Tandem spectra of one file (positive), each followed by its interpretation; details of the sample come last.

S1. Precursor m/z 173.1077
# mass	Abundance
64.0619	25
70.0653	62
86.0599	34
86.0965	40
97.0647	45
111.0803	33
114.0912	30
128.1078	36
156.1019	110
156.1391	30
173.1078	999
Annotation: Ion formula probably C11H13N2+. Another ion of the same compound would help confirm this. tR 1.4 min.

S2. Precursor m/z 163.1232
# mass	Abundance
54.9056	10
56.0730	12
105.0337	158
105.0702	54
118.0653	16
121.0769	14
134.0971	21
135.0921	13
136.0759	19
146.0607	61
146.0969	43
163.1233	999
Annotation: Ion formula probably C10H15N2+. Possibly formed in the source. tR 1.4 min.

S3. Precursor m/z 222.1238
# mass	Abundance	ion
58.0655	108	C3H8N+
70.0656	999	C4H8N+
76.0395	137	C2H6NO2+
84.0809	175	C5H10N+
86.0603	142	C4H8NO+
86.0967	220	C5H12N+
98.0605	117	C5H8NO+
107.0494	253	C7H7O+
109.0765	107	C6H9N2+
113.0711	203	C5H9N2O+
114.0555	114	C5H8NO2+
121.0656	131	C8H9O+
125.0714	176	C6H9N2O+
127.0870	131	C6H11N2O+
140.1438	217
151.0869	112	C8H11N2O+
155.1179	121	C8H15N2O+
155.9744	146
165.0550	153
165.1025	736	C9H13N2O+
167.1181	113	C9H15N2O+
167.1545	219
179.0824	181	C9H11N2O2+
179.1179	337	C10H15N2O+
193.0983	128	C10H13N2O2+
200.9740	113
207.1129	382
207.1493	328
Annotation: Ion formula probably C11H16N3O2+. A better scan would help confirm this. (p = 0.86). tR 1.4 min.

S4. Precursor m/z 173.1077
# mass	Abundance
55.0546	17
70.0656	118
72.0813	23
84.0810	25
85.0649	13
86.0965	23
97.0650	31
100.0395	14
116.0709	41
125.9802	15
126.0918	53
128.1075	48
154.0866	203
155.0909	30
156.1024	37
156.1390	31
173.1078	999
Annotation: Small ions: 55.0546 C4H7+. Formula: undetermined. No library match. tR 1.4 min.

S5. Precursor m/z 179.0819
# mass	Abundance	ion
70.0655	18	C4H8N+
91.0612	14
94.0659	23	C6H8N+
95.8986	12
105.0338	66	C7H5O+
105.0701	102	C8H9+
106.0652	13	C7H8N+
110.0603	15	C6H8NO+
111.0918	17
120.0812	27	C8H10N+
122.0968	136
123.0921	26	C7H11N2+
125.0710	15	C6H9N2O+
134.0598	22	C8H8NO+
134.0972	29
136.0754	15	C8H10NO+
136.1120	14
137.0717	15	C7H9N2O+
151.0869	44	C8H11N2O+
151.1232	15
160.0758	24
161.0711	34	C9H9N2O+
161.1079	26
162.0918	34
172.2097	13
179.0820	999	precursor
Annotation: Ion formula probably C9H11N2O2+. (p = 0.82). tR 1.4 min.

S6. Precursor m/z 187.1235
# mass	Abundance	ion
66.0001	20
70.0655	81	C4H8N+
72.0812	91	C4H10N+
82.0654	24	C5H8N+
83.0857	21	C6H11+
84.0809	41	C5H10N+
85.0762	39	C4H9N2+
86.0603	140
86.0966	27
91.0544	28	C7H7+
103.0868	70
109.0650	57
110.0675	25
111.0807	89
120.0812	116	C8H10N+
125.0964	84
128.1075	86
142.0870	21
153.0913	58
160.1116	22	C11H14N+
161.1080	20	C10H13N2+
170.0962	28	C12H12N+
170.1175	30
170.1544	52
171.0917	489	C11H11N2+
187.1236	999	precursor
Annotation: Ion formula probably C12H15N2+. This spectrum alone may not be enough to confirm it. (p = 0.63). tR 1.4 min.

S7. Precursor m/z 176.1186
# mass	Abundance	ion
74.8775	11
79.8969	11
80.0499	14	C5H6N+
93.9535	15
94.0651	15	C6H8N+
106.9916	19
109.0765	130	C6H9N2+
121.0839	13
125.0028	19
128.9517	30
130.0654	16	C9H8N+
130.9670	15
132.0811	17	C9H10N+
134.0608	13
134.0714	23	C7H8N3+
147.0918	20	C9H11N2+
148.0762	19
148.0868	14	C8H10N3+
149.0713	39
149.1078	32	C9H13N2+
158.0968	110
159.0915	34	C10H11N2+
176.1188	999	precursor
Annotation: Ion formula probably C10H14N3+. (p = 0.63). tR 1.4 min.

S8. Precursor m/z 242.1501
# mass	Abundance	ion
70.0655	133	C4H8N+
84.0446	335	C4H6NO+
84.0810	48	C5H10N+
86.0967	891	C5H12N+
113.0712	41	C5H9N2O+
129.0660	140	C5H9N2O2+
141.0664	155	C6H9N2O2+
197.1291	999	C10H17N2O2+
198.1323	51
225.1238	56	C11H17N2O3+
Annotation: Tentatively CC(C)CC1NC(=O)C(CCC(N)=O)NC1=O or a related isomer (C11H19N3O3, [M+H]+). Likely class: Carboxylic acids and derivatives. (p = 0.51). tR 1.4 min.
Structure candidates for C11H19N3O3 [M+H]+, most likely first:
  CC(C)CC1NC(=O)C(CCC(N)=O)NC1=O, p=0.51
  CC(C)CC(NC(=O)C1CCC(=O)N1)C(N)=O, p=0.14
  not listed, p=0.35

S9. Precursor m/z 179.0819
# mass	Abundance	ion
56.0500	109	C3H6N+
70.0655	499	C4H8N+
79.0545	106	C6H7+
82.0656	108	C5H8N+
94.0282	110	C5H4NO+
94.0651	180	C6H8N+
96.0445	103	C5H6NO+
105.0338	231	C7H5O+
110.0603	111	C6H8NO+
111.0918	459
111.9686	277
120.0811	172	C8H10N+
121.0762	104	C7H9N2+
122.0605	340	C7H8NO+
123.0444	158	C7H7O2+
125.0710	124	C6H9N2O+
134.0963	124
135.0920	338	C8H11N2+
136.0763	928	C8H10NO+
139.0871	396
149.1082	103
153.1027	896
153.1388	330
163.0869	613
163.1231	272
164.0710	999
164.1074	191
168.0664	211
Annotation: Ion formula probably C9H11N2O2+. A better scan would help confirm this. (p = 0.80). tR 1.4 min.

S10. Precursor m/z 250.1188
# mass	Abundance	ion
70.0655	872	C4H8N+
72.0811	50	C4H10N+
82.0656	57	C5H8N+
84.0809	107	C5H10N+
98.0603	276	C5H8NO+
108.0444	246	C6H6NO+
109.0765	47	C6H9N2+
111.0921	54	C6H11N2+
126.0555	138	C6H8NO2+
127.0870	999	C6H11N2O+
135.0917	53	C8H11N2+
137.0718	62	C7H9N2O+
138.0553	110	C7H8NO2+
139.0874	69	C7H11N2O+
150.0920	58	C9H12NO+
151.0873	68	C8H11N2O+
153.1024	80	C8H13N2O+
156.1023	135	C8H14NO2+
165.0663	152	C8H9N2O2+
193.0976	121	C10H13N2O2+
194.0810	47	C10H12NO3+
207.0756	48
207.1131	161	C11H15N2O2+
207.1499	56
234.1260	88
234.1596	49
235.1097	60
235.1451	52
Annotation: The ion is C12H16N3O3+. A better scan would help confirm this. (p = 0.97). tR 1.4 min.

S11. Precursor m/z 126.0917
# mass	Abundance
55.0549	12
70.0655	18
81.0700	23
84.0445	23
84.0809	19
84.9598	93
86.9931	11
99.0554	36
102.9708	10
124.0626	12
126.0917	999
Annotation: Ion formula probably C7H12NO+. tR 1.4 min.

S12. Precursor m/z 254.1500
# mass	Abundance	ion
70.0655	491	C4H8N+
72.0812	265	C4H10N+
84.0810	88	C5H10N+
86.0605	54	C4H8NO+
98.0602	141	C5H8NO+
100.0756	59	C5H10NO+
105.0339	55	C7H5O+
112.0760	185	C6H10NO+
113.0711	199	C5H9N2O+
114.0917	211	C6H12NO+
115.0868	999	C5H11N2O+
126.0555	132	C6H8NO2+
129.1027	93	C6H13N2O+
140.0712	61	C7H10NO2+
141.0667	284	C6H9N2O2+
142.0873	44	C7H12NO2+
143.1182	64	C7H15N2O+
149.0603	278	C9H9O2+
155.0806	80
163.0756	59	C10H11O2+
167.0822	42	C8H11N2O2+
169.1339	42	C9H17N2O+
195.1134	65	C10H15N2O2+
197.1294	125	C10H17N2O2+
211.1078	186	C10H15N2O3+
238.1559	45
Annotation: Ion formula probably C12H20N3O3+. (p = 0.75). tR 1.4 min.

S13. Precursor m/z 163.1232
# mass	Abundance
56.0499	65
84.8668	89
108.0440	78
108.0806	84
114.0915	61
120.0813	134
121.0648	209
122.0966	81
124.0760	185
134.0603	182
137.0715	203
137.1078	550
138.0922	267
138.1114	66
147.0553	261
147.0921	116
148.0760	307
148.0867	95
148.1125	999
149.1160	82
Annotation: The ion is C10H15N2+. Possibly formed in the source. tR 1.4 min.

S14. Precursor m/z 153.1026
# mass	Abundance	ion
67.0547	152	C5H7+
70.0655	334	C4H8N+
72.0812	173	C4H10N+
81.0703	149	C6H9+
84.0808	318	C5H10N+
85.0844	210
86.0966	99	C5H12N+
95.0857	252	C7H11+
96.0444	97	C5H6NO+
96.0810	173	C6H10N+
97.0651	189	C6H9O+
109.0651	390	C7H9O+
109.1009	102
110.0601	113	C6H8NO+
110.0968	441	C7H12N+
112.0758	185	C6H10NO+
113.0706	112	C5H9N2O+
113.1077	659
124.0760	281	C7H10NO+
126.0920	140	C7H12NO+
127.0869	109	C6H11N2O+
127.1233	118
128.1071	120
136.0767	131	C8H10NO+
137.0601	193
137.1159	156
138.0918	999
139.0751	133
Annotation: The ion is C8H13N2O+. (p = 0.98). tR 1.4 min.

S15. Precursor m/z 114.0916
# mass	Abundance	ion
54.9210	9
55.0183	13	C3H3O+
55.0548	38	C4H7+
58.0292	38	C2H4NO+
58.0657	11	C3H8N+
69.0702	148	C5H9+
70.0655	44	C4H8N+
71.0860	56	C5H11+
72.0811	110	C4H10N+
72.9375	84
79.0545	14	C6H7+
83.0495	73	C5H7O+
86.0602	20	C4H8NO+
86.0962	13	C5H12N+
90.9479	15
96.0808	37	C6H10N+
97.0648	53	C6H9O+
114.0917	999	precursor
Annotation: Ion C6H12NO+, likely [M+H]+ of C6H11NO; structure open. (p = 0.78). tR 1.4 min.
Structure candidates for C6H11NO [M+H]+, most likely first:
  Caprolactam, OC1=NCCCCC1, p=0.28
  not listed, p=0.72

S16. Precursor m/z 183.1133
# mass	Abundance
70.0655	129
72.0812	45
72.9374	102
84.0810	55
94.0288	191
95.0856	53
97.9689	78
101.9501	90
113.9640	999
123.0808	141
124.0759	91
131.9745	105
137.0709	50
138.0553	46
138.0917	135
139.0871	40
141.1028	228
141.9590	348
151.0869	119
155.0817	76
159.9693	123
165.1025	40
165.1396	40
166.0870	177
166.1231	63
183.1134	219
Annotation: Ion formula probably C9H15N2O2+. A better scan would help confirm this. Much of the strong signal is not assigned to this ion. tR 1.4 min.

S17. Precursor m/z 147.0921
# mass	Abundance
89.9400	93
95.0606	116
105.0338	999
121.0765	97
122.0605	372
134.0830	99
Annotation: Ion formula probably C9H11N2+. This spectrum alone may not be enough to confirm it. Much of the strong signal is not assigned to this ion. tR 1.4 min.

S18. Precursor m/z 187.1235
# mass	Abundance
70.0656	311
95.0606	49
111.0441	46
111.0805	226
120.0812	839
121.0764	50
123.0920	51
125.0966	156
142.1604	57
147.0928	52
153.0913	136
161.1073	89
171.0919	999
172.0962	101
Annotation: Tentative formulas, best first: C12H15N2+ 0.84. The first would be C12H14N2 as [M+H]+. Under C12H15N2+: fragments: 171.0919 C11H11N2+, 161.1073 C10H13N2+, 147.0928 C9H11N2+, 123.0920 C7H11N2+, 121.0764 C7H9N2+, 120.0812 C8H10N+, 95.0606 C5H7N2+, 70.0656 C4H8N+. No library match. tR 1.4 min.

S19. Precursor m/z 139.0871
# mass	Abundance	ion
94.0653	999	C6H8N+
139.0870	779	precursor
Annotation: The ion is C7H11N2O+. A better scan would help confirm this. (p = 0.92). tR 1.4 min.

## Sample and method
Species: Homo sapiens
Mass spectrometer: Q Exactive
Preparation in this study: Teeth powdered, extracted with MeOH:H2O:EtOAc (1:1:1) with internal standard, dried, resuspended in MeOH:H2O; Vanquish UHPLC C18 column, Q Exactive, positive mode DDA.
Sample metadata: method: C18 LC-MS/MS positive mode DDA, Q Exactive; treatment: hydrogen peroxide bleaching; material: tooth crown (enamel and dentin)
Study: phase 3 300 human teeth samples
Tags: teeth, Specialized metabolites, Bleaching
